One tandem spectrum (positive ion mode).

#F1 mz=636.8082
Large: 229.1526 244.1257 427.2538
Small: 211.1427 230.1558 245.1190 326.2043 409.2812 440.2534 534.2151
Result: Formula: undetermined. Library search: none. It comes off at 202 s.

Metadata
Organism or sample type: Staphylococcus epidermidis
Mass spectrometer: maXis
Medium: Tryptic Soy Broth
Extract: methanol
Setting: healthy human skin isolate
Material: bacterial culture supernatant extract
Study: Staphylococcus healthy skin isolates
Accession: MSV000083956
